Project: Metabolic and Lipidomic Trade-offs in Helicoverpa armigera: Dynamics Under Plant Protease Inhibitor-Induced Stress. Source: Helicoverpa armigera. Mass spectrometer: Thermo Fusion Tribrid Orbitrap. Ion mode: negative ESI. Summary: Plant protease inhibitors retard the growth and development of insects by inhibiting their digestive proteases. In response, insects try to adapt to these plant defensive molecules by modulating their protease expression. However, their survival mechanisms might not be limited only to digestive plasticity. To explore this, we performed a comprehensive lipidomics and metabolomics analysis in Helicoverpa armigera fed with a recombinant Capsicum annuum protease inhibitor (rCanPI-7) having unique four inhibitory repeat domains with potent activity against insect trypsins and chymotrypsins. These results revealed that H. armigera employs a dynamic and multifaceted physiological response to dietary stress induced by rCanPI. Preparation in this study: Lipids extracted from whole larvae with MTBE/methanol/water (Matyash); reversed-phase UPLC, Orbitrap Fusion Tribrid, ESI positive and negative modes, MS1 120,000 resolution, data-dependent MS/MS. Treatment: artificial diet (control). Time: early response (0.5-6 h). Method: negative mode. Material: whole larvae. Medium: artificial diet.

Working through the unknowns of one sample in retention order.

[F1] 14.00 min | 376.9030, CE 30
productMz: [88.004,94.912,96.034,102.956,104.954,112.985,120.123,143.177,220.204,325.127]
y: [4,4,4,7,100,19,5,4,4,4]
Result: Reads as inorganic or metal-containing ion. Confidence 0.80. The spectrum may be mixed.

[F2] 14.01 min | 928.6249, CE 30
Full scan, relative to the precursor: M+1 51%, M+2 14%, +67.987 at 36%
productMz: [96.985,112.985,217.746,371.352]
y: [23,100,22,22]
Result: Tentative composition C48H92NNaO12P-. Another ion of the same compound would help confirm this. Confidence 0.79.
Peak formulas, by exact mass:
  112.985 C2H2NaO4-
  371.352 C23H47O3-

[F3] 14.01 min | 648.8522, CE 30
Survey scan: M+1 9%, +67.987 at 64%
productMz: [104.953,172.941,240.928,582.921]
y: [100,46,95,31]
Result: Reads as inorganic or metal-containing ion. Confidence 0.80.

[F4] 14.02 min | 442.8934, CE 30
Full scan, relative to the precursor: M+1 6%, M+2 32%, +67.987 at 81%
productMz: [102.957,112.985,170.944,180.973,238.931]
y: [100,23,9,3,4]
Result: Reads as inorganic or metal-containing ion. Confidence 0.80.

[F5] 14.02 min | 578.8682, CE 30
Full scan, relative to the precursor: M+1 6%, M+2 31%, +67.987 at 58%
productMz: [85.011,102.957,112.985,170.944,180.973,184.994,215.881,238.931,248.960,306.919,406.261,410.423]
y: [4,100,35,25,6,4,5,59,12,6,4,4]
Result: Reads as inorganic or metal-containing ion. Confidence 0.80.

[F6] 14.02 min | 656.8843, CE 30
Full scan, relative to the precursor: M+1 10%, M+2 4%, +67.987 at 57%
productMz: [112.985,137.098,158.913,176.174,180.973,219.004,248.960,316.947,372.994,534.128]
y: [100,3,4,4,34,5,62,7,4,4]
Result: Reads as inorganic or metal-containing ion. Confidence 0.80.

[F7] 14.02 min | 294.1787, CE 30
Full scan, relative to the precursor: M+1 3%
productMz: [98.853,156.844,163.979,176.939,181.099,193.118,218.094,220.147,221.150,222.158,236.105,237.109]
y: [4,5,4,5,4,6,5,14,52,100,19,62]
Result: Composition C17H25O4-; not identified further. What was isolated is the M+1 isotope of that ion.

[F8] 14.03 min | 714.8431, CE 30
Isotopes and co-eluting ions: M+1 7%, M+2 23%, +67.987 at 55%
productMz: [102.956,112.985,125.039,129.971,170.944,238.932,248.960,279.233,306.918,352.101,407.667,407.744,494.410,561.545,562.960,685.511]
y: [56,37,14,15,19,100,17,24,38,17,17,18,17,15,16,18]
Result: Probably not a sample metabolite as such: salt cluster ion, C10H10O20ClNa10-. Confidence 0.77.

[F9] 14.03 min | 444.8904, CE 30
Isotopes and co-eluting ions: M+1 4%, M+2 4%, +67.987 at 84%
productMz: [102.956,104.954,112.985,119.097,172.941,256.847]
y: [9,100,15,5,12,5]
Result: Reads as inorganic or metal-containing ion. Confidence 0.80.

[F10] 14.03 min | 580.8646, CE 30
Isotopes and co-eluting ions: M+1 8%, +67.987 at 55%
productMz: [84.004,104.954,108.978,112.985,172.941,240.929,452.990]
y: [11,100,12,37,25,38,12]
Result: Reads as inorganic or metal-containing ion. Confidence 0.80.

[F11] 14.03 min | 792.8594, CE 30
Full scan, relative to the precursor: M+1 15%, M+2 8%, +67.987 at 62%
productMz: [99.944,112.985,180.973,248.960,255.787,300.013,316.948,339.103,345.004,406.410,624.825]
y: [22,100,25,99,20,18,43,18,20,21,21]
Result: Probably not a sample metabolite as such: salt cluster ion, C12H8O20F6Na9-. Confidence 0.64.

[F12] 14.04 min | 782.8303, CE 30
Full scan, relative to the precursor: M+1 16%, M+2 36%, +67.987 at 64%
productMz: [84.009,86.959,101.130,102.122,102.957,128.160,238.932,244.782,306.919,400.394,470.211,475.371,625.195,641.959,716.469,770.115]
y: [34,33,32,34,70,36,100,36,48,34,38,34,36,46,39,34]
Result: Probably not a sample metabolite as such: salt cluster ion, C11H11O22ClNa11-. This scan alone may not settle the call. Confidence 0.90.

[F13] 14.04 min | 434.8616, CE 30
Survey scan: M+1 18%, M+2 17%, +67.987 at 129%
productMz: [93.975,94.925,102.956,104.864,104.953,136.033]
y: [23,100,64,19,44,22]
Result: Reads as inorganic or metal-containing ion. Confidence 0.80.

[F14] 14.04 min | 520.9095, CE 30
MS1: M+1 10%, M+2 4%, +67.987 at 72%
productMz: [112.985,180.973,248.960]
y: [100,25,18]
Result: Reads as inorganic or metal-containing ion. Confidence 0.80.

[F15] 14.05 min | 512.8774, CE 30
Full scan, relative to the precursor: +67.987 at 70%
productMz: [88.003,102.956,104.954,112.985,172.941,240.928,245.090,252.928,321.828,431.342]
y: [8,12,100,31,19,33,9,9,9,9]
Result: Reads as inorganic or metal-containing ion. Confidence 0.80.

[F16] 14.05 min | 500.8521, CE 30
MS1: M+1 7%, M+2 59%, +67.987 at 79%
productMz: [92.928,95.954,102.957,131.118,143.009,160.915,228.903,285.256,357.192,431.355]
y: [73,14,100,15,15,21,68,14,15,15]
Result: Reads as inorganic or metal-containing ion. Confidence 0.80.

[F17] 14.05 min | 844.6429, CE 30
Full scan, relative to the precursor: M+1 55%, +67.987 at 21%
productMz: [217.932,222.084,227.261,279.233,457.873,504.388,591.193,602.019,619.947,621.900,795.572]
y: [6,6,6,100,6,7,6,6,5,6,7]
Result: A weak lead: PC O-38:2, C46H90NO7P, [M+HCOO]-. Confidence 0.57.
Peak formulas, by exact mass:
  279.233 C18H31O2-

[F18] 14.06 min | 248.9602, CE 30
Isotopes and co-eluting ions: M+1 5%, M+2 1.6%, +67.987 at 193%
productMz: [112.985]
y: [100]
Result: Reads as inorganic or metal-containing ion. Confidence 0.65.

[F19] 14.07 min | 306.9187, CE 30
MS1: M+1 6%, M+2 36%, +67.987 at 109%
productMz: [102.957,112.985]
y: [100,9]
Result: Reads as inorganic or metal-containing ion. Confidence 0.65.
